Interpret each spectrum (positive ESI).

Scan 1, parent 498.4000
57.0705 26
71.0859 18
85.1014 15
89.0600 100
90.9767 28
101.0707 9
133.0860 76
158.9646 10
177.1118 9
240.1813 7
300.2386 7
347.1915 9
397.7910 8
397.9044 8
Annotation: [M+NH4]+ of C25H52O8; a weak lead is CCCCCCCCCCCOCCOCCOCCOCCOCCOCCOCCO or something close to it. Likely class: Organooxygen compounds. Confidence 0.67. Eluted at 12.3 min.
Possible structures for C25H52O8 [M+NH4]+ (probability): CCCCCCCCCCCOCCOCCOCCOCCOCCOCCOCCO (0.67) | other (0.33)

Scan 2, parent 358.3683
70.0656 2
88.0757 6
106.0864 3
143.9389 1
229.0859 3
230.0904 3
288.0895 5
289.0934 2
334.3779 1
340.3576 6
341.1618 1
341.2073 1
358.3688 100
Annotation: Neutral losses: H2O to 340.3576. Tentative composition C22H48NO2+. Eluted at 12.2 min.

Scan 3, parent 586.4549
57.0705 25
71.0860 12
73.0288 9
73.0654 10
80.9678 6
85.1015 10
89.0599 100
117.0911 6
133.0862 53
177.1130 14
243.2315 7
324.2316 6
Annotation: [M+NH4]+ of C29H60O10; a weak lead is CCCCCCCCCCCOCCOCCOCCOCCOCCOCCOCCOCCOCCO or something close to it. Likely class: Organooxygen compounds. Confidence 0.52. Eluted at 12.3 min.
Possible structures for C29H60O10 [M+NH4]+ (probability): CCCCCCCCCCCOCCOCCOCCOCCOCCOCCOCCOCCOCCO (0.52) | other (0.48)

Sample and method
Instrument: Q-Exactive plus
Study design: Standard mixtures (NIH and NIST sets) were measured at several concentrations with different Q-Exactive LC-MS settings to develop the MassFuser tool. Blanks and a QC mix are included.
Method: MS1 resolution 17K, TOP4
Material: NIH standard mixture
Run type: standard
Dose: concentration level 2
Title: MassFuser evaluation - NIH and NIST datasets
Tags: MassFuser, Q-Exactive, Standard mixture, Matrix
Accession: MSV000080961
